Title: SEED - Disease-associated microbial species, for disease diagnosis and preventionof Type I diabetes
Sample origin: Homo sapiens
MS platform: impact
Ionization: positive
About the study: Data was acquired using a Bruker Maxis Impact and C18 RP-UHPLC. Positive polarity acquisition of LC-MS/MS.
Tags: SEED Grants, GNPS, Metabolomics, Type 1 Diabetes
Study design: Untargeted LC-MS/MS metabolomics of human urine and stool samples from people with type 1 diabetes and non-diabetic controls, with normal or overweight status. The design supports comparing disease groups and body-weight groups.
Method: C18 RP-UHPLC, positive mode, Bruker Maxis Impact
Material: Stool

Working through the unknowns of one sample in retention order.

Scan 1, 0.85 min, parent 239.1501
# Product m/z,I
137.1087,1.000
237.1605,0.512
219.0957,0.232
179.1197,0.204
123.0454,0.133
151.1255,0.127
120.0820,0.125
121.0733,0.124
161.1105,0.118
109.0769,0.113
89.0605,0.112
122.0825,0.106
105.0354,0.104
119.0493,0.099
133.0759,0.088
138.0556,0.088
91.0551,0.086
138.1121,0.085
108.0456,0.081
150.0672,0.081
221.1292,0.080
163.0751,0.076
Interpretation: Fragments with one fitting formula: 137.1087 C8H13N2+, 120.0820 C8H10N+, 109.0769 C6H9N2+, 89.0605 C4H9O2+. No formula scored well. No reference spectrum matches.

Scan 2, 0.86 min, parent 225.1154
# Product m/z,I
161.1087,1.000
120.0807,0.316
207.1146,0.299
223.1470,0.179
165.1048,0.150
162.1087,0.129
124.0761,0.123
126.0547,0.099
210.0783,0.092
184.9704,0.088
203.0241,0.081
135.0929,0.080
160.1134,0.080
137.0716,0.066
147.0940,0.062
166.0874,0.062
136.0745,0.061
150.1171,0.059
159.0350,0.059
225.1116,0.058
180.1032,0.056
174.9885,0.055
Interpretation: Fragments with one fitting formula: 160.1134 C11H14N+. Formula candidates: C13H13N4+ (38% of fragment height). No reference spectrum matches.

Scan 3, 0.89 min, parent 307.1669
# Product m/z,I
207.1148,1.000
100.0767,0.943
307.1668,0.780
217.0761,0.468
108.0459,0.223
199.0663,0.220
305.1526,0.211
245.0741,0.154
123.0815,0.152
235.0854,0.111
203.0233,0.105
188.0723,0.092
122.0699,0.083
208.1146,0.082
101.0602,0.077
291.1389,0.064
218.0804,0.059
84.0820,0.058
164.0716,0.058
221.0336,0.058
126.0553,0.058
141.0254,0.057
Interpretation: Tentative composition C16H23N2O4+. This spectrum alone may not be enough to confirm it. Estimated probability 0.62.
Assigned peaks: 307.1668 = precursor; 235.0854 = C12H13NO4+•; 217.0761 = C12H11NO3+•; 208.1146 = C15H14N+ loss of CH9NO4; 207.1148 = C11H15N2O2+; 188.0723 = C11H10NO2+; 164.0716 = C9H10NO2+; 126.0553 = C6H8NO2+; 123.0815 = C8H11O+; 108.0459 = C6H6NO+; 101.0602 = C5H9O2+; 100.0767 = C5H10NO+; 84.0820 = C5H10N+

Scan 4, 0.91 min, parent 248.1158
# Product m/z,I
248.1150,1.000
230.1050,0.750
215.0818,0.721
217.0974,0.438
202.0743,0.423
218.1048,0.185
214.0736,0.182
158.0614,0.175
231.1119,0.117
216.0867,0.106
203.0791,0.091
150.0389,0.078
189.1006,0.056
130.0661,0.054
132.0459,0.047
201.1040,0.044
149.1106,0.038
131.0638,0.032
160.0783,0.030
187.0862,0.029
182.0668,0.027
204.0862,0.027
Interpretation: Ion C11H14N5O2+, likely [M+H]+ of C11H13N5O2; structure open. A better scan would help confirm this. Estimated probability 0.72.
Possible structures for C11H13N5O2 [M+H]+ (probability): 12% CC(CO)c1cn2c3nc[nH]c3c(=O)n(C)c2n1 (in silico); 88% other
Assigned peaks: 248.1150 = precursor; 231.1119 = C11H13N5O+•; 230.1050 = C11H12N5O+ loss of H2O; 218.1048 = C10H12N5O+ loss of CH2O; 217.0974 = C10H11N5O+•; 215.0818 = C10H9N5O+•; 214.0736 = C10H8N5O+ loss of CH6O; 202.0743 = C9H8N5O+ loss of C2H6O; 132.0459 = C8H6NO+; 130.0661 = C9H8N+

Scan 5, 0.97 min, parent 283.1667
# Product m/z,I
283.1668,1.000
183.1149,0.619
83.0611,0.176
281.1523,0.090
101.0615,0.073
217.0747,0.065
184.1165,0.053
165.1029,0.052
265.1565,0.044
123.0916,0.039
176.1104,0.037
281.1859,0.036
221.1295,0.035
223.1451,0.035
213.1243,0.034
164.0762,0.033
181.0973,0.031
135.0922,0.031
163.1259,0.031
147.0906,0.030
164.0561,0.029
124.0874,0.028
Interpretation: Formula candidates: C14H23N2O4+ (71% of fragment height). Top candidate: [M+H]+ of C14H22N2O4. Assuming C14H23N2O4+: peaks explained: 265.1565 C14H21N2O3+, 223.1451 C12H19N2O2+, 221.1295 C12H17N2O2+, 213.1243 C10H17N2O3+, 183.1149 C9H15N2O2+, 181.0973 C9H13N2O2+, 165.1029 C9H13N2O+, 135.0922 C8H11N2+, 123.0916 C7H11N2+, 101.0615 C5H9O2+, 83.0611 C4H7N2+. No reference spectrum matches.

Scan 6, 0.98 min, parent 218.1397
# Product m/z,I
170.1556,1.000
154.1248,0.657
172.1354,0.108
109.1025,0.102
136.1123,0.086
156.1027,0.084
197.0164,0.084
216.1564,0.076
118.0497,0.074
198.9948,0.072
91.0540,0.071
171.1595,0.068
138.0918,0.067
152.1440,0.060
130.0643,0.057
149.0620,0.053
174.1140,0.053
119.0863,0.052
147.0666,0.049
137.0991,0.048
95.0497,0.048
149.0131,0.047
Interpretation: Composition C10H20NO4+; not identified further.

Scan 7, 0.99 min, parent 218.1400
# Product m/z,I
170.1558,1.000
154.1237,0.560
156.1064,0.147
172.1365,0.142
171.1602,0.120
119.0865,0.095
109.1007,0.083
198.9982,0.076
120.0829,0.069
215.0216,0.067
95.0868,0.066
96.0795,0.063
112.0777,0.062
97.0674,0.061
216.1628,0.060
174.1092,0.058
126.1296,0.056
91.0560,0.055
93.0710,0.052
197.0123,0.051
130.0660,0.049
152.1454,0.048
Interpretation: Composition C10H20NO4+; not identified further. Much of the strong signal is not assigned to this ion.

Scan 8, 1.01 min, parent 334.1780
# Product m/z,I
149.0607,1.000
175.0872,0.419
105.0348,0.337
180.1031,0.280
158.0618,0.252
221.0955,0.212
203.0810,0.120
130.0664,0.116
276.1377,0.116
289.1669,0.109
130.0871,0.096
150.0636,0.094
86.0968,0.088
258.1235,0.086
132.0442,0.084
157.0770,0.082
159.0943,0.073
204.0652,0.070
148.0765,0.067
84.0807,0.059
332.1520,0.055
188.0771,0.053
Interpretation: Fragments with one fitting formula: 157.0770 C10H9N2+, 130.0664 C9H8N+, 86.0968 C5H12N+, 84.0807 C5H10N+. No formula scored well. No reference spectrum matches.

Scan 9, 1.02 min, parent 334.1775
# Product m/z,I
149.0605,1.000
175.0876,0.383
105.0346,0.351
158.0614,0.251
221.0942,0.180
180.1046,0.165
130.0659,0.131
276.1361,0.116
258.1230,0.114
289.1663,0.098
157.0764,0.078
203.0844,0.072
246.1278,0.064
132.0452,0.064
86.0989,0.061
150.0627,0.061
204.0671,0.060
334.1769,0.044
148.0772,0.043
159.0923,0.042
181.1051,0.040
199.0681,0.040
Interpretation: Fragments with one fitting formula: 130.0659 C9H8N+. Formula candidates: C17H24N3O4+ (82% of fragment height). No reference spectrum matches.

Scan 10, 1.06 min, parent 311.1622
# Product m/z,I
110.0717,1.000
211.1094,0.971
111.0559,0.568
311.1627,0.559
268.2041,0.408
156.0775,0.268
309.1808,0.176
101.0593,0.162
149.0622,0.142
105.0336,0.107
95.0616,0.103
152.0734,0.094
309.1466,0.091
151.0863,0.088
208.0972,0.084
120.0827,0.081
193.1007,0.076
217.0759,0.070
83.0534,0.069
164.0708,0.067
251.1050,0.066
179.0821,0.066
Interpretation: Fragments with one fitting formula: 120.0827 C8H10N+, 111.0559 C5H7N2O+, 95.0616 C5H7N2+. No formula scored well. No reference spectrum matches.

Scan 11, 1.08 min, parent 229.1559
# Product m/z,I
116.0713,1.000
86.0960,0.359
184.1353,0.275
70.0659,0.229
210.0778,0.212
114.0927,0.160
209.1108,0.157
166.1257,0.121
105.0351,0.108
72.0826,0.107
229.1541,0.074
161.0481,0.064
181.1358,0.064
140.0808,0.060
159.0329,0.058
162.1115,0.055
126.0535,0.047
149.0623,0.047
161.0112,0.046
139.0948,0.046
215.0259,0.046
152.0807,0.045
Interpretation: Ion C11H21N2O3+, likely [M+H]+ of C11H20N2O3; structure open. Class: Carboxylic acids and derivatives. Estimated probability 0.89.
Possible structures for C11H20N2O3 [M+H]+ (probability): 14% Leucylproline, CC(C)CC(N)C(=O)N1CCCC1C(=O)O; 9% H-Ile-Pro-OH, CCC(C)C(N)C(=O)N1CCCC1C(=O)O; 77% other
Assigned peaks: 229.1541 = precursor; 184.1353 = C10H18NO2+ loss of CH3NO; 181.1358 = C10H17N2O+ loss of CH4O2; 116.0713 = C5H10NO2+; 114.0927 = C6H12NO+; 105.0351 = C7H5O+; 86.0960 = C5H12N+; 72.0826 = C4H10N+; 70.0659 = C4H8N+

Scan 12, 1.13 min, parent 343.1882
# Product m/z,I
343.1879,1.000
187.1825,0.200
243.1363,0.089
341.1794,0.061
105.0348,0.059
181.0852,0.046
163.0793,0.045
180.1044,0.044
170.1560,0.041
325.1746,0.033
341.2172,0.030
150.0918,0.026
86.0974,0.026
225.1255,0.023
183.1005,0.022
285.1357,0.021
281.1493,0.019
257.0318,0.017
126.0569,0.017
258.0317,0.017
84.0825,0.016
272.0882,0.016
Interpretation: Fragments with one fitting formula: 170.1560 C10H20NO+, 126.0569 C6H8NO2+, 86.0974 C5H12N+, 84.0825 C5H10N+. No formula scored well. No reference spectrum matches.

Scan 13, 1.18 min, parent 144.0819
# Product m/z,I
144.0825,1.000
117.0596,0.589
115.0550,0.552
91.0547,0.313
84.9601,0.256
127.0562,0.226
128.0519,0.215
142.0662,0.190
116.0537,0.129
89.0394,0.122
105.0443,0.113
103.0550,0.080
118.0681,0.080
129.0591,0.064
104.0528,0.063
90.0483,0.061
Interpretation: Composition C10H10N+; not identified further.

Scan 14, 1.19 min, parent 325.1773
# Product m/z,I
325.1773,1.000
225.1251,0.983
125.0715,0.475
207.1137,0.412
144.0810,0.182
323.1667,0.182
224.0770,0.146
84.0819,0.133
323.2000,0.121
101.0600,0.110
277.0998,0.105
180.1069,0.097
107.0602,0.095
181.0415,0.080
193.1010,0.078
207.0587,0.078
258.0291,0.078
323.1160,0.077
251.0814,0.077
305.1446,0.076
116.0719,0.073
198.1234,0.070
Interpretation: Fragments with one fitting formula: 116.0719 C5H10NO2+, 84.0819 C5H10N+. Formula candidates: C16H25N2O5+ (55% of fragment height). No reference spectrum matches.

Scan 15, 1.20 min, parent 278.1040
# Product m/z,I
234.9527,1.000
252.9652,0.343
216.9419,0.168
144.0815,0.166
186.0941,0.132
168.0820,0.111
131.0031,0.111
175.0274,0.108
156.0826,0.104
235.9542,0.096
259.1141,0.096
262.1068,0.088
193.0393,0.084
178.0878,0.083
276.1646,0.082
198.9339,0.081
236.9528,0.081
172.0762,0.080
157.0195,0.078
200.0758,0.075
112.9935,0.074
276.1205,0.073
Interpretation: Fragments with one fitting formula: 156.0826 C11H10N+, 144.0815 C10H10N+. No formula scored well. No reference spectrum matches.

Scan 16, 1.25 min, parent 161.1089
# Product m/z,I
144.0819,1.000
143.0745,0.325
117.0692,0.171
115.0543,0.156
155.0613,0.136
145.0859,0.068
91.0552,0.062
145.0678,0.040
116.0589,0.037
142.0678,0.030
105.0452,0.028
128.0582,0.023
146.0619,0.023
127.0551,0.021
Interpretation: [M+H]+ of C10H12N2, probably Tryptamine, NCCc1c[nH]c2ccccc12. Estimated probability 0.83.
Possible structures for C10H12N2 [M+H]+ (probability): 83% Tryptamine, NCCc1c[nH]c2ccccc12; 17% other
Assigned peaks: 144.0819 = C10H10N+ loss of NH3; 143.0745 = C10H9N+•; 115.0543 = C9H7+ loss of CH6N2; 91.0552 = C7H7+ loss of C3H6N2

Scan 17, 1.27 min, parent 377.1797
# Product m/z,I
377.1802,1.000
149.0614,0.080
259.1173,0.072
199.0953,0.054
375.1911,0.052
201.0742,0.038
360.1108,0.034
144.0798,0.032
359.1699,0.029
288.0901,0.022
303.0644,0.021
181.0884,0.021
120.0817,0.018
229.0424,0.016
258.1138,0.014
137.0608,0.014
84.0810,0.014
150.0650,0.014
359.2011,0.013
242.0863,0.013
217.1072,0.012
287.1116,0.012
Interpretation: Mass differences fit H2O to 359.1699. Fragments with one fitting formula: 120.0817 C8H10N+, 84.0810 C5H10N+. Commonly read as 120.0817 (phenylalanine immonium), 84.0810 (lysine or pipecolate immonium), though other structures fit. No formula scored well. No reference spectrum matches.

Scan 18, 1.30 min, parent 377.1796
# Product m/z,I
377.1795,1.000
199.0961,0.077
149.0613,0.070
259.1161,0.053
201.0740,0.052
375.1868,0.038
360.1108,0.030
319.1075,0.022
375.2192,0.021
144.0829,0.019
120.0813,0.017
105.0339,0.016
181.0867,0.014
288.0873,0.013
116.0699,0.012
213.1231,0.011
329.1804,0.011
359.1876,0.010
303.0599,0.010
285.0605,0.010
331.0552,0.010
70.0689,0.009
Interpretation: Fragments with one fitting formula: 144.0829 C10H10N+, 120.0813 C8H10N+. Commonly read as 120.0813 (phenylalanine immonium), though other structures fit. No formula scored well. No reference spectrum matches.

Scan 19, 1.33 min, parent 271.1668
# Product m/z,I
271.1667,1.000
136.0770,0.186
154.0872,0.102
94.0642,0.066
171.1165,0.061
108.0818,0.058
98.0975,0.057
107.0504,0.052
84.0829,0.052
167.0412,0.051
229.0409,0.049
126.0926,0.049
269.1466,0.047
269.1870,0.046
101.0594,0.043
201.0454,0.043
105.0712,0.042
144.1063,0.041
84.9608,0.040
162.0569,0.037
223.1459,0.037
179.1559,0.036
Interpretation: Fragments with one fitting formula: 108.0818 C7H10N+, 105.0712 C8H9+, 98.0975 C6H12N+. No formula scored well. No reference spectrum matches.

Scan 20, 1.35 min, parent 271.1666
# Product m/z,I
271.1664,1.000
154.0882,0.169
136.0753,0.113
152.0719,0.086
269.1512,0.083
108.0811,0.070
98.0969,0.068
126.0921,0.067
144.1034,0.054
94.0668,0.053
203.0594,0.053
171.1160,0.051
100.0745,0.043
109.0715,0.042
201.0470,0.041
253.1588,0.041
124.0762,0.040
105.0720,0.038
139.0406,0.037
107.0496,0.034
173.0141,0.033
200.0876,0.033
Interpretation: Formula candidates: C13H23N2O4+ (66% of fragment height). Top candidate: [M+H]+ of C13H22N2O4. Assuming C13H23N2O4+: fragments: 154.0882 C8H12NO2+, 152.0719 C8H10NO2+, 144.1034 C7H14NO2+, 139.0406 C7H7O3+, 126.0921 C7H12NO+, 124.0762 C7H10NO+, 108.0811 C7H10N+, 107.0496 C7H7O+, 98.0969 C6H12N+, 94.0668 C6H8N+. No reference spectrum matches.

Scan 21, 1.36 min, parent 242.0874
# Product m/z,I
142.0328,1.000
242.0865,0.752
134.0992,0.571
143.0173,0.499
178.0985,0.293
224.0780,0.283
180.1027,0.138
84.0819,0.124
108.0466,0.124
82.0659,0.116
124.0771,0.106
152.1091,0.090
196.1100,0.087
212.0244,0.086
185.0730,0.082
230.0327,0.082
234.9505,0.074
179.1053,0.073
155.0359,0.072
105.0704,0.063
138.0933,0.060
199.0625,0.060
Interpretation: Mass differences fit H2O to 224.0780. Fragments with one fitting formula: 152.1091 C9H14NO+, 138.0933 C8H12NO+, 84.0819 C5H10N+. No formula scored well. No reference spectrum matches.

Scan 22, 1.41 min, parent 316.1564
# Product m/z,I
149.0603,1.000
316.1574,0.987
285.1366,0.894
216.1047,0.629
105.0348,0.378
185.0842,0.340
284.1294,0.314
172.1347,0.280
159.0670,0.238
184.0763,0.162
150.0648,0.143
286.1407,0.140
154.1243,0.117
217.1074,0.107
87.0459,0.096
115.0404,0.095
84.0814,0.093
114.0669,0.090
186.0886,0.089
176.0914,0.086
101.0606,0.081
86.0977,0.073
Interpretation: Mass differences fit CH4O to 284.1294. Formula candidates: C18H22NO4+ (79% of fragment height). Assuming C18H22NO4+: main product ions: 284.1294 C17H18NO3+, 216.1047 C13H14NO2+, 184.0763 C12H10NO+, 159.0670 C7H11O4+, 154.1243 C9H16NO+, 149.0603 C9H9O2+, 115.0404 C5H7O3+, 105.0348 C7H5O+, 101.0606 C5H9O2+, 87.0459 C4H7O2+, 86.0977 C5H12N+, 84.0814 C5H10N+. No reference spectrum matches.
